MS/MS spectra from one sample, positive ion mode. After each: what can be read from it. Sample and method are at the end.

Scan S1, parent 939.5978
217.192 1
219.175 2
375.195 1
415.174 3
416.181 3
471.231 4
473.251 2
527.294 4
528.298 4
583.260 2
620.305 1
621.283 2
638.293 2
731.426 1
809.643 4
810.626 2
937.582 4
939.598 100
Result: [M+Na]+ of C56H84O10; best candidate, uncertain: CC(C)(C)c1cc(CCC(=O)OCC(CO)(COC(=O)CCc2cc(C(C)(C)C)c(O)c(C(C)(C)C)c2)COC(=O)CCc2cc(C(C)(C)C)c(O)c(C(C)(C)C)c2)cc(C(C)(C)C)c1O. Another ion of the same compound would help confirm this. (p = 0.60). RT = 8.7 min.
Peaks:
- m/z 939.598 C56H84NaO10+ precursor
- m/z 620.305 C36H44O9+•
- m/z 583.260 C32H39O10+
- m/z 528.298 C27H44O10+•
- m/z 415.174 C21H28NaO7+
- m/z 219.175 C15H23O+

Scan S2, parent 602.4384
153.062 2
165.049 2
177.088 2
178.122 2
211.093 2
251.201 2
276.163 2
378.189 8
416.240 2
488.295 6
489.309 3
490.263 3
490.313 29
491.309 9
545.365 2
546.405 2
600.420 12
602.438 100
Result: Ion formula probably C34H61NNaO6+. This scan alone may not settle the call. (p = 0.78). RT = 8.8 min.
Peaks:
- m/z 602.438 C34H61NNaO6+ precursor
- m/z 490.313 C26H45NNaO6+
- m/z 489.309 C26H44NNaO6+•
- m/z 378.189 C18H29NNaO6+
- m/z 178.122 C9H17NNaO+
- m/z 177.088 C9H14NaO2+

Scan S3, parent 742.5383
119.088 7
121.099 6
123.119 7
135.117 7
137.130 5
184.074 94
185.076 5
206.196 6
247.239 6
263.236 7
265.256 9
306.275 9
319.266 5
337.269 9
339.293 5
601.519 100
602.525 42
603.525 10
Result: Ion formula C41H77NO8P+; adduct and structure open. Class: Glycerophospholipids. This scan alone may not settle the call. (p = 0.97). RT = 8.9 min.
Peaks:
- m/z 601.519 C39H69O4+
- m/z 319.266 C21H35O2+
- m/z 184.074 C5H15NO4P+
- m/z 135.117 C10H15+

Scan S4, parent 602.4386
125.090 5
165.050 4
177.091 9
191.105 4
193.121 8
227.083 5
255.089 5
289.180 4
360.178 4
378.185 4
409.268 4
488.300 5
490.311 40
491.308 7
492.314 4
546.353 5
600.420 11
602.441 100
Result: Ion formula probably C34H61NNaO6+. This scan alone may not settle the call. RT = 8.9 min

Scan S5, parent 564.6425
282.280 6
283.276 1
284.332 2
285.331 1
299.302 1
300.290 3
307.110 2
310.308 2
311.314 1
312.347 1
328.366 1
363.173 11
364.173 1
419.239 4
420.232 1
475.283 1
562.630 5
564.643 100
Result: Ion formula probably C39H82N+. RT = 8.9 min

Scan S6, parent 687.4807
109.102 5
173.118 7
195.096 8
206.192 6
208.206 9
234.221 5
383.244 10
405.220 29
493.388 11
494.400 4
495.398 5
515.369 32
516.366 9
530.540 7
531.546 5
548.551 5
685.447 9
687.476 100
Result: Low-mass fragments fit 109.102 C8H13+. RT = 9.0 min

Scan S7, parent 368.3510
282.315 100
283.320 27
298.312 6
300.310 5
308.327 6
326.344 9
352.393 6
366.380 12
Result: Ion formula C23H46NO2+; adduct and structure open. This scan alone may not settle the call. RT = 9.1 min

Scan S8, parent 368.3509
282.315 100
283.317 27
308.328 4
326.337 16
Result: Ion formula C23H46NO2+; adduct and structure open. This scan alone may not settle the call. RT = 9.1 min

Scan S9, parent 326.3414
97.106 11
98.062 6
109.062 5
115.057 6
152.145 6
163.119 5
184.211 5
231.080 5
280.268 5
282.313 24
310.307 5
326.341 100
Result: Ion formula probably C21H44NO+. This scan alone may not settle the call. RT = 9.1 min

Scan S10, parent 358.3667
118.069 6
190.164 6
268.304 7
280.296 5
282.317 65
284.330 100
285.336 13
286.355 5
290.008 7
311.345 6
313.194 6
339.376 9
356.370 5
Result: Ion formula C22H48NO2+; adduct and structure open. This scan alone may not settle the call. RT = 9.1 min

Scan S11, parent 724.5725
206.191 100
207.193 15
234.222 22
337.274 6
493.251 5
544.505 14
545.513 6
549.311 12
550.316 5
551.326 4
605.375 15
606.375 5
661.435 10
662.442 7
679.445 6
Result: Tentatively the lipid HexCer 36:3;O2 (C42H77NO8, [M+H]+). (p = 0.65). RT = 9.2 min.
Peaks:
- m/z 545.513 C40H65+
- m/z 544.505 C40H64+•
- m/z 337.274 C21H37O3+
- m/z 234.222 C16H28N+
- m/z 206.191 C14H24N+

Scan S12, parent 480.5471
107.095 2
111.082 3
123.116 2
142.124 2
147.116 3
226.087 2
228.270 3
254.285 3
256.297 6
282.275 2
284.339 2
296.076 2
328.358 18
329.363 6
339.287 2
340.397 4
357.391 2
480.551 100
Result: Ion formula probably C33H70N+. This scan alone may not settle the call. RT = 9.3 min

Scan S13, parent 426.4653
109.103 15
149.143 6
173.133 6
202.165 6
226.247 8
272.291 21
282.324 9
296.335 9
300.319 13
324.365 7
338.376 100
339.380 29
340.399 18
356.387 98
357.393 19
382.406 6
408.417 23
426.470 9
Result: Ion formula probably C28H60NO+. This scan alone may not settle the call. RT = 9.3 min

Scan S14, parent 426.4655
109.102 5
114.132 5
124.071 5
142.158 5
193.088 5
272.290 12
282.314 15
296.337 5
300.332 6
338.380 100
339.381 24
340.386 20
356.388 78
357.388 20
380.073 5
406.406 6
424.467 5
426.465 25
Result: Ion formula probably C28H60NO+. This scan alone may not settle the call. RT = 9.4 min

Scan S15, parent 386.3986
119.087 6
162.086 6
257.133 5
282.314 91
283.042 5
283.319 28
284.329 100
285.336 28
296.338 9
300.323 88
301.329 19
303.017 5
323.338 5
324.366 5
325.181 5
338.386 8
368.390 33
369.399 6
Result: Ion formula probably C24H52NO2+. Another ion of the same compound would help confirm this. RT = 9.4 min

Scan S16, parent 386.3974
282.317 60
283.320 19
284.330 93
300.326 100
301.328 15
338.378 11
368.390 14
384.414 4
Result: Likely formula C24H51NO2 ([M+H]+, ion C24H52NO2+). (p = 0.71). RT = 9.4 min.
Peaks:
- m/z 368.390 C24H50NO+ (H2O lost)
- m/z 338.378 C23H48N+ (CH4O2 lost)
- m/z 300.326 C19H42NO+ (C5H10O lost)
- m/z 282.317 C19H40N+

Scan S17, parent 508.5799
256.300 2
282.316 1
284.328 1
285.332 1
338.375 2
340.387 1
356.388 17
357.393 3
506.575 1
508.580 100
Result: Ion formula probably C35H74N+. This scan alone may not settle the call. RT = 9.6 min

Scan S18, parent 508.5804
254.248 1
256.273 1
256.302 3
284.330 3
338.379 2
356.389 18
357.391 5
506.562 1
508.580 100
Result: Ion formula probably C35H74N+. This scan alone may not settle the call. RT = 9.6 min

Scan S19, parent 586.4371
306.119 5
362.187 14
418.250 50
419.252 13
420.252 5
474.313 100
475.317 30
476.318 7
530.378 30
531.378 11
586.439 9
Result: Likely formula C36H60NO3P ([M+H]+, ion C36H61NO3P+). Class: Benzene and substituted derivatives. (p = 0.82). RT = 9.7 min.
Structure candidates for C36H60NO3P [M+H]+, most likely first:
- CCCCN(CCCC)P(=O)(Oc1ccc(C(C)(C)C)cc1C(C)(C)C)Oc1ccc(C(C)(C)C)cc1C(C)(C)C (in silico), p=0.11
- CC(C)(C)c1cc(C(C)(C)C)c(OP(N)(=O)Oc2c(C(C)(C)C)cc(C(C)(C)C)cc2C(C)(C)C)c(C(C)(C)C)c1 (in silico), p=0.03
- other, p=0.86
Peaks:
- m/z 586.439 C36H61NO3P+ precursor
- m/z 530.378 C32H53NO3P+ (C4H8 lost)
- m/z 474.313 C28H45NO3P+
- m/z 418.250 C24H37NO3P+
- m/z 362.187 C20H29NO3P+

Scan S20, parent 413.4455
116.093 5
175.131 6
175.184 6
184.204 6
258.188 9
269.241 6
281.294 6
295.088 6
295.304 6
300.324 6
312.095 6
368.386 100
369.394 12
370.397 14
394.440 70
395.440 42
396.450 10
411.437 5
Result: Ion formula probably C26H57N2O+. Another ion of the same compound would help confirm this. RT = 9.7 min

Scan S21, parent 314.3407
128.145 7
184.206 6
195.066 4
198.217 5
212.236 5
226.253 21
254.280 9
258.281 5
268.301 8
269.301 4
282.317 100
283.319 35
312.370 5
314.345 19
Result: Ion formula probably C20H44NO+. This scan alone may not settle the call. (p = 0.79). RT = 9.8 min.
Peaks:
- m/z 314.345 C20H44NO+ precursor
- m/z 282.317 C19H40N+ (CH4O lost)
- m/z 268.301 C18H38N+ (C2H6O lost)
- m/z 258.281 C16H36NO+ (C4H8 lost)
- m/z 226.253 C15H32N+ (C5H12O lost)
- m/z 184.206 C12H26N+
- m/z 128.145 C8H18N+

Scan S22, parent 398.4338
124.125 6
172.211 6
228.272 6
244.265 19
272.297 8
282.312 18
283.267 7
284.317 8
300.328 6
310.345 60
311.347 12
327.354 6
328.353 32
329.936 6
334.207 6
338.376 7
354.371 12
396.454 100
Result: Ion formula probably C26H56NO+. This scan alone may not settle the call. Some main peaks are unassigned, so the spectrum may be mixed. RT = 9.9 min

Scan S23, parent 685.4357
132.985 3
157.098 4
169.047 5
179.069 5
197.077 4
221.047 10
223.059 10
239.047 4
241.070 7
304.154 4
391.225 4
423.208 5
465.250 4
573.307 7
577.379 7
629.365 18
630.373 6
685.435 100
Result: Ion formula probably C42H63NaO4P+. Another ion of the same compound would help confirm this. RT = 10.0 min

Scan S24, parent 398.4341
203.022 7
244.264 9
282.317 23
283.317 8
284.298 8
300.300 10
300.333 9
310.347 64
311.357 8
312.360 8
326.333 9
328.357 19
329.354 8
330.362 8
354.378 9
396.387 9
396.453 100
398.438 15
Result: Ion formula probably C26H56NO+. RT = 10.0 min

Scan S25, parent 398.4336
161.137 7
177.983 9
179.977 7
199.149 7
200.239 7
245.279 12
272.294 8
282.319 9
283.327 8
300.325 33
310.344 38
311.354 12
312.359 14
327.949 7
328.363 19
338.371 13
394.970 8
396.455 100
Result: Ion formula probably C26H56NO+. This scan alone may not settle the call. Some main peaks are unassigned, so the spectrum may be mixed. RT = 10.0 min

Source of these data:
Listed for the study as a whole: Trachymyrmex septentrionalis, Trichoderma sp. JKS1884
Acquired on: maXis
Extract: dichloromethane:methanol 2:1
Material: ants
Time: day 0
Treatment: PBS control
Title: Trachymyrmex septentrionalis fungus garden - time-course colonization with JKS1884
